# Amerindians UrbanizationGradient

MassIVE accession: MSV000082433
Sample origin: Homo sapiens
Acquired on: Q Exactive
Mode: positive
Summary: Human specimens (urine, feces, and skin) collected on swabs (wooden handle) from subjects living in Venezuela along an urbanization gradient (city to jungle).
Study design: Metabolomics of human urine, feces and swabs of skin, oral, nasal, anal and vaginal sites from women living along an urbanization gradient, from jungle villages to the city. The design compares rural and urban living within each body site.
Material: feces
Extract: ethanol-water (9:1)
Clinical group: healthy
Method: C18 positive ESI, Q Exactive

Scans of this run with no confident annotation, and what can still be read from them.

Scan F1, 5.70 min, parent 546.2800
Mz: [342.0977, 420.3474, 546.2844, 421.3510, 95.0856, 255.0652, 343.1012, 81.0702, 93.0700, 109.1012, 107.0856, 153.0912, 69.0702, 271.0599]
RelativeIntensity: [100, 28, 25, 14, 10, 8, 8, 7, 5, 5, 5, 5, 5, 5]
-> By mass alone: 109.1012 C8H13+, 107.0856 C8H11+, 95.0856 C7H11+, 93.0700 C7H9+, 81.0702 C6H9+.

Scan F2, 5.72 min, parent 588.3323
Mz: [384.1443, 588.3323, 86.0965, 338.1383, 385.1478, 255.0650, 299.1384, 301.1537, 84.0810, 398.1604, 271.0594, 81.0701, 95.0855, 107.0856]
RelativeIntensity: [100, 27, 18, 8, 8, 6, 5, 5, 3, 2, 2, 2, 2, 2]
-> By mass alone: 86.0965 C5H12N+. Commonly read as 86.0965 (leucine or isoleucine immonium), though other structures fit. Candidate ion formulas, none certain: C33H50NO6S+ (score 0.09, explains 100%).

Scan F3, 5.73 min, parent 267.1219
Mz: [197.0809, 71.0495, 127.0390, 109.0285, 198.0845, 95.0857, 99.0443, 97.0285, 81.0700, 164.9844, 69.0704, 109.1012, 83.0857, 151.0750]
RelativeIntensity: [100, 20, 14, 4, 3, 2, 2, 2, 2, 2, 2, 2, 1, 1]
ann: ["C10H13O4+ loss of C4H6O", "C4H7O+", "C6H7O3+", "C6H5O2+", null, null, null, null, null, null, null, null, null, null]
-> Likely formula C14H18O5 ([M+H]+, ion C14H19O5+). Estimated probability 0.88.

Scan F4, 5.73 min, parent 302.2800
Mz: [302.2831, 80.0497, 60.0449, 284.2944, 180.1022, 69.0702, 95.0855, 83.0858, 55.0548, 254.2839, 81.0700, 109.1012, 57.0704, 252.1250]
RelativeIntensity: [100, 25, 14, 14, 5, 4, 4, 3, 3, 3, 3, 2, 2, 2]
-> By mass alone: 109.1012 C8H13+, 95.0855 C7H11+, 83.0858 C6H11+, 81.0700 C6H9+, 80.0497 C5H6N+, 69.0702 C5H9+, 60.0449 C2H6NO+, 57.0704 C4H9+, 55.0548 C4H7+.

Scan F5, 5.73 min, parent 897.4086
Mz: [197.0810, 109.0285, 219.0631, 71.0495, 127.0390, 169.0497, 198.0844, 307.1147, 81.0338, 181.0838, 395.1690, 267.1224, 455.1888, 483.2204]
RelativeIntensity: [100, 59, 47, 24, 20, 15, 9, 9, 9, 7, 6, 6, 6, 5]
ann: ["C10H13O4+", "C6H5O2+", "C10H12NaO4+", "C4H7O+", "C6H7O3+", "C8H9O4+", null, "C14H20NaO6+", "C5H5O+", "C8H14NaO3+", null, "C14H19O5+", null, null]
-> Best ion formula, uncertain: C42H66NaO19+. Estimated probability 0.51.

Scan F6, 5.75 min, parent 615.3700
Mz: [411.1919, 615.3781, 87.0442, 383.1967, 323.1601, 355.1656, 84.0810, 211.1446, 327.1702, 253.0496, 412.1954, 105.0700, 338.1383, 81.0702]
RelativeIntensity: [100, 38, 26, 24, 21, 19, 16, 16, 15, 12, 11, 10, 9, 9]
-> By mass alone: 105.0700 C8H9+, 87.0442 C4H7O2+, 84.0810 C5H10N+, 81.0702 C6H9+. Commonly read as 84.0810 (lysine or pipecolate immonium), though other structures fit.

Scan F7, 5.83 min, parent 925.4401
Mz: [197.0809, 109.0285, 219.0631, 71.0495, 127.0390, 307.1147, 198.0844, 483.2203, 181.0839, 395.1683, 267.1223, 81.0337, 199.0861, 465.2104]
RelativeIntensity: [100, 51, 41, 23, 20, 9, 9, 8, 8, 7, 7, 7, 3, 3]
ann: ["C10H13O4+", "C6H5O2+", "C10H12NaO4+", "C4H7O+", "C6H7O3+", "C14H20NaO6+", null, null, "C8H14NaO3+", null, "C14H19O5+", "C5H5O+", null, null]
-> Likely formula C44H70O19 ([M+Na]+, ion C44H70NaO19+). Estimated probability 0.75.
Ranked candidates for C44H70O19 [M+Na]+: CC(C)C(=O)OCC1OC(OC2(COC(=O)C(C)C)OC(COC(=O)C(C)C)C(OC(=O)C(C)C)C2OC(=O)C(C)C)C(OC(=O)C(C)C)C(OC(=O)C(C)C)C1OC(=O)C(C)C 24% | CCCC(=O)OCC1OC(OC2C(COC(=O)CCC)OC(COC(=O)CCC)(OC(=O)CCC)C2OC(=O)CCC)C(OC(=O)CCC)C(OC(=O)CCC)C1OC(=O)CCC 11% | CC(C)C(=O)OCC1OC(OC2C(COC(=O)C(C)C)OC(OC(=O)C(C)C)C(OC(=O)C(C)C)C2OC(=O)C(C)C)C(OC(=O)C(C)C)C(OC(=O)C(C)C)C1OC(=O)C(C)C 8% | CC(C)C(=O)OCC1OC(OC2OC(COC(=O)C(C)C)C(OC(=O)C(C)C)C(OC(=O)C(C)C)C2OC(=O)C(C)C)C(OC(=O)C(C)C)C(OC(=O)C(C)C)C1OC(=O)C(C)C 7% | CCCC(=O)OCC1OC(OC2(COC(=O)CCC)OC(COC(=O)CCC)C(OC(=O)CCC)C2OC(=O)CCC)C(OC(=O)CCC)C(OC(=O)CCC)C1OC(=O)CCC 7% | other 43%

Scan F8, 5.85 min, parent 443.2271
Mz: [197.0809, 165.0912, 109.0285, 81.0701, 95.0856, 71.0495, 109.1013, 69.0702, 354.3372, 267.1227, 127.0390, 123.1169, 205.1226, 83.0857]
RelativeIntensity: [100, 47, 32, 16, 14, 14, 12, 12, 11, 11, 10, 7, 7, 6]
ann: ["C10H13O4+", "C10H13O2+", "C6H5O2+", "C6H9+", "C7H11+", "C4H7O+", "C8H13+", "C5H9+", null, "C14H19O5+", "C6H7O3+", "C9H15+", "C13H17O2+", "C6H11+"]
-> Best ion formula, uncertain: C22H35O9+. Estimated probability 0.69.

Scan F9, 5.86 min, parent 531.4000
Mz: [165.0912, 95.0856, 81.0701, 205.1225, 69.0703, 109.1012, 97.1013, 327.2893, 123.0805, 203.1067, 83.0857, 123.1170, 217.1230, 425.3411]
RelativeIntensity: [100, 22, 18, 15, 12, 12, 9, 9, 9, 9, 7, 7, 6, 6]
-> By mass alone: 123.1170 C9H15+, 109.1012 C8H13+, 97.1013 C7H13+, 95.0856 C7H11+, 83.0857 C6H11+, 81.0701 C6H9+, 69.0703 C5H9+. Candidate ion formulas, none certain: C28H55N2O7+ (score 0.27, explains 93%).

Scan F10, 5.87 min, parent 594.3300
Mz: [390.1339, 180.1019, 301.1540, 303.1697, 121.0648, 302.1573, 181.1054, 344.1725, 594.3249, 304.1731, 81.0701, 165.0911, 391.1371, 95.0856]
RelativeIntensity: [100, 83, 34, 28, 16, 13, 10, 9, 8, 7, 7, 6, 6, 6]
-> By mass alone: 95.0856 C7H11+, 81.0701 C6H9+. Candidate ion formulas, none certain: C28H52NO10S+ (score 0.13, explains 94%).

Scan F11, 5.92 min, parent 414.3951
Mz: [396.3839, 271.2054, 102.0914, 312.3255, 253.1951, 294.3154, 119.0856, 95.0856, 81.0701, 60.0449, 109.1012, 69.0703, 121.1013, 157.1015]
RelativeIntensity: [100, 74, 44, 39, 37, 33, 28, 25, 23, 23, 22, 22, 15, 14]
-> Mass differences fit H2O to 396.3839. By mass alone: 157.1015 C12H13+, 119.0856 C9H11+, 109.1012 C8H13+, 95.0856 C7H11+, 81.0701 C6H9+, 69.0703 C5H9+, 60.0449 C2H6NO+.

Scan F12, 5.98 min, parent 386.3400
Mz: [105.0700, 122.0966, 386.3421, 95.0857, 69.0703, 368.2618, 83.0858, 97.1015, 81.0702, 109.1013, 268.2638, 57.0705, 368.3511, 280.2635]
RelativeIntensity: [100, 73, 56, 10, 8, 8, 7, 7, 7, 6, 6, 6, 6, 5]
ann: ["C8H9+", "C8H12N+", "C26H44NO+ precursor", "C7H11+", "C5H9+", null, "C6H11+", "C7H13+", "C6H9+", "C8H13+", "C17H34NO+", "C4H9+", null, "C18H34NO+"]
-> A weak lead: FA 18:1 amide of phenethylamine, C26H43NO, [M+H]+. Estimated probability 0.51.

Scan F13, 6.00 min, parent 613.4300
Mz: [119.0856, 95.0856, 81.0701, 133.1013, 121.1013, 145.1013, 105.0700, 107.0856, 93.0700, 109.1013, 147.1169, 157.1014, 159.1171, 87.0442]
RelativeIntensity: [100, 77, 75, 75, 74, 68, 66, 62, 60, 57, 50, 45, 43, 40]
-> By mass alone: 159.1171 C12H15+, 157.1014 C12H13+, 147.1169 C11H15+, 145.1013 C11H13+, 133.1013 C10H13+, 119.0856 C9H11+, 109.1013 C8H13+, 107.0856 C8H11+, 105.0700 C8H9+, 95.0856 C7H11+, 93.0700 C7H9+, 87.0442 C4H7O2+, 81.0701 C6H9+. Candidate ion formulas, none certain: C34H61O9+ (score 0.44, explains 100%).

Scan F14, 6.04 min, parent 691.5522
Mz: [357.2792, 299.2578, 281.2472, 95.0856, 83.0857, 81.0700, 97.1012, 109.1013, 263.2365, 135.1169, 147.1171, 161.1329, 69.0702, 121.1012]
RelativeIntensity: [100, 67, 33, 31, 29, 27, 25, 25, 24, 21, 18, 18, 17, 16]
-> By mass alone: 161.1329 C12H17+, 147.1171 C11H15+, 135.1169 C10H15+, 109.1013 C8H13+, 97.1012 C7H13+, 95.0856 C7H11+, 83.0857 C6H11+, 81.0700 C6H9+, 69.0702 C5H9+. Candidate ion formulas, none certain: C42H75O7+ (score 0.48, explains 100%).

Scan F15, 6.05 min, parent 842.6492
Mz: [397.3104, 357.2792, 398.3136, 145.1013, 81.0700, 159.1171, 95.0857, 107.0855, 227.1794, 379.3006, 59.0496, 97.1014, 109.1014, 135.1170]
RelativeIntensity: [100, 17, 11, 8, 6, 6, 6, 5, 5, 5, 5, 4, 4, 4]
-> By mass alone: 159.1171 C12H15+, 145.1013 C11H13+, 95.0857 C7H11+, 81.0700 C6H9+.

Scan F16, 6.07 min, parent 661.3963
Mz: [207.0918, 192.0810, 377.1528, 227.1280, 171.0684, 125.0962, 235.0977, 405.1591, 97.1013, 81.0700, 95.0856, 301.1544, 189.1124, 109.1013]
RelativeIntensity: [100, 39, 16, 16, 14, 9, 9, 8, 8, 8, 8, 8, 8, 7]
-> By mass alone: 109.1013 C8H13+, 97.1013 C7H13+, 95.0856 C7H11+, 81.0700 C6H9+.

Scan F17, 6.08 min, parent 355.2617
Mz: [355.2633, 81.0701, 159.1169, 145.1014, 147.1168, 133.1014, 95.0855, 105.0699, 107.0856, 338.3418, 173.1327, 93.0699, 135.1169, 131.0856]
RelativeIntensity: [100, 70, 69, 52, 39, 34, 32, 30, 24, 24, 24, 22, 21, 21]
ann: ["C24H35O2+ precursor", "C6H9+", "C12H15+", "C11H13+", "C11H15+", "C10H13+", "C7H11+", "C8H9+", "C8H11+", null, "C13H17+", "C7H9+", "C10H15+", "C10H11+"]
-> Likely formula C24H38O4 ([M+H-2H2O]+, ion C24H35O2+). Likely class: Steroids and steroid derivatives. Estimated probability 0.74.

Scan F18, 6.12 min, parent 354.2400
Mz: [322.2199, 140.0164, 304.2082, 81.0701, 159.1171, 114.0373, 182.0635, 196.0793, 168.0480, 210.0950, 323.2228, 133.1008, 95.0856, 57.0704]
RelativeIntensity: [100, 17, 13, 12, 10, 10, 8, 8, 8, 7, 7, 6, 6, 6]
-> By mass alone: 159.1171 C12H15+, 133.1008 C10H13+, 95.0856 C7H11+, 81.0701 C6H9+, 57.0704 C4H9+.

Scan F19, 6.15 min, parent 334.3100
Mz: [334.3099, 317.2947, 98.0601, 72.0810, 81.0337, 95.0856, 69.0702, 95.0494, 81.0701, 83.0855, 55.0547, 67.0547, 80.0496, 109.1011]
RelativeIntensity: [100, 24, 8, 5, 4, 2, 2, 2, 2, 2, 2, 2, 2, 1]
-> Best ion formula, uncertain: C22H40NO+.

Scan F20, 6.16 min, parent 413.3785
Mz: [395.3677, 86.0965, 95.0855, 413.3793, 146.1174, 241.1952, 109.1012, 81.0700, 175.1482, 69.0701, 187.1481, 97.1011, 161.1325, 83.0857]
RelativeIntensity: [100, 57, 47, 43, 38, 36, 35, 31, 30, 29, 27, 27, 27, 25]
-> Mass differences fit H2O to 395.3677. By mass alone: 161.1325 C12H17+, 109.1012 C8H13+, 97.1011 C7H13+, 95.0855 C7H11+, 86.0965 C5H12N+, 83.0857 C6H11+, 81.0700 C6H9+, 69.0701 C5H9+. Commonly read as 86.0965 (leucine or isoleucine immonium), though other structures fit.

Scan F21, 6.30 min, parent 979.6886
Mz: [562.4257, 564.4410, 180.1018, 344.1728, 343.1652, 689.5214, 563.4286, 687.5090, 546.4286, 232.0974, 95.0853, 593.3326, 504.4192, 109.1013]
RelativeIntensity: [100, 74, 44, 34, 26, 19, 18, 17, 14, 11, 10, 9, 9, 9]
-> By mass alone: 109.1013 C8H13+, 95.0853 C7H11+.

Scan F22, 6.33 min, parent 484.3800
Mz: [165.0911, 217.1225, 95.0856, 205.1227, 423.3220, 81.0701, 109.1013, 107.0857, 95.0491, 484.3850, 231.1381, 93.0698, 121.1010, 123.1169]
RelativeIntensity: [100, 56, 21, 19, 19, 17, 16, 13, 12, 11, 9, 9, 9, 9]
ann: ["C10H13O2+", "C14H17O2+", "C7H11+", "C13H17O2+", null, "C6H9+", "C8H13+", "C8H11+", "C6H7O+", null, "C15H19O2+", "C7H9+", null, "C9H15+"]
-> Best ion formula, uncertain: C31H50NO3+. Estimated probability 0.67.

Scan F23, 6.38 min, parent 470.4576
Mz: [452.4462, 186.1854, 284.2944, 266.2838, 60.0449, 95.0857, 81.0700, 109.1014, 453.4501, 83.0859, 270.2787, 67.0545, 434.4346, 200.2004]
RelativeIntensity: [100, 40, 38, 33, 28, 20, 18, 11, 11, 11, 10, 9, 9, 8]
ann: ["C29H58NO2+ loss of H2O", "C11H24NO+", "C18H38NO+", "C18H36N+", "C2H6NO+", "C7H11+", "C6H9+", "C8H13+", null, "C6H11+", "C17H36NO+", "C5H7+", "C29H56NO+ loss of 2 H2O", "C12H26NO+"]
-> Likely the lipid Cer 29:0;O2 (C29H59NO3, [M+H]+). Estimated probability 0.79.

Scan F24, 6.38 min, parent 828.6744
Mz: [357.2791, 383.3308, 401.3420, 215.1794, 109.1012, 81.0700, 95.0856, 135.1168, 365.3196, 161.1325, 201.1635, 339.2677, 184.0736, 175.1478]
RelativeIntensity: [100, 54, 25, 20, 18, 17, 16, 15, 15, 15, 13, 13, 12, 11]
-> By mass alone: 161.1325 C12H17+, 135.1168 C10H15+, 109.1012 C8H13+, 95.0856 C7H11+, 81.0700 C6H9+.

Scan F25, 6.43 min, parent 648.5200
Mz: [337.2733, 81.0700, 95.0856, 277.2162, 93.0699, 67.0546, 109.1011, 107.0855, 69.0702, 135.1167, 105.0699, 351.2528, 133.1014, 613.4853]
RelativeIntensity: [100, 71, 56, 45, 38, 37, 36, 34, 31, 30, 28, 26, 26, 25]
ann: ["C21H37O3+", "C6H9+", "C7H11+", "C18H29O2+", "C7H9+", "C5H7+", "C8H13+", "C8H11+", "C5H9+", "C10H15+", "C8H9+", "C21H35O4+", "C10H13+", "C39H65O5+ loss of H2O + NH3"]
-> Best ion formula, uncertain: C39H70NO6+.

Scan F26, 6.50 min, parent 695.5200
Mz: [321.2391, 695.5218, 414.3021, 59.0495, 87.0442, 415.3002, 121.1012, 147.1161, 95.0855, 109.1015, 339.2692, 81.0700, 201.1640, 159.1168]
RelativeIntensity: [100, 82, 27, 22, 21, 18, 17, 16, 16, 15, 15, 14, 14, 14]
ann: ["C18H34NaO3+", "C42H72NaO6+ precursor", null, "C3H7O+", "C4H7O2+", null, null, "C11H15+", "C7H11+", "C8H13+", "C24H35O+", "C6H9+", "C15H21+", "C12H15+"]
-> Likely CCCCCCCCC=CCCCCCCCC(=O)OC1CCC2(C)C(C1)CC(O)C1C2CC(O)C2(C)C(C(C)CCC(=O)O)CCC12 or a close isomer (C42H72O6, [M+Na]+). Another ion of the same compound would help confirm this. Estimated probability 0.74.

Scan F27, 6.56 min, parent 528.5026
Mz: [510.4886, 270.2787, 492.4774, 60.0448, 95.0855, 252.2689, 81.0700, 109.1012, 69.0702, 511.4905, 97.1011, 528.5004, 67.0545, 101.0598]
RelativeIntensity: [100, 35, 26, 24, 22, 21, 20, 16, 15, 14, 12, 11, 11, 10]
ann: ["C32H64NO3+ loss of H2O", "C17H36NO+", "C32H62NO2+ loss of 2 H2O", "C2H6NO+", "C7H11+", "C17H34N+", "C6H9+", "C8H13+", "C5H9+", null, "C7H13+", "C32H66NO4+ precursor", "C5H7+", "C5H9O2+"]
-> Likely the lipid Cer 32:0;O3 (C32H65NO4, [M+H]+). Estimated probability 0.89.

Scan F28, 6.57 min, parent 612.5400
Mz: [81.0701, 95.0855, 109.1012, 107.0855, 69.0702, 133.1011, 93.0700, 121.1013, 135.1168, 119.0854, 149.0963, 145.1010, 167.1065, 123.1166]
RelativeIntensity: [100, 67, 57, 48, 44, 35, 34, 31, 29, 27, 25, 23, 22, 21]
ann: ["C6H9+", "C7H11+", "C8H13+", "C8H11+", "C5H9+", "C10H13+", "C7H9+", null, "C10H15+", "C9H11+", "C10H13O+", "C11H13+", "C10H15O2+", "C9H15+"]
-> Best ion formula, uncertain: C40H70NO3+. Estimated probability 0.50.

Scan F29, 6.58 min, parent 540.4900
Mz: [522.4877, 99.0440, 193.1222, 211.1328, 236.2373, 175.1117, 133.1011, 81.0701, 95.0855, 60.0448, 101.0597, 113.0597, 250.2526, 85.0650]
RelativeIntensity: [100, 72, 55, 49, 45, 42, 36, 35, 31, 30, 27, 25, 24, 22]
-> By mass alone: 133.1011 C10H13+, 95.0855 C7H11+, 81.0701 C6H9+, 60.0448 C2H6NO+.
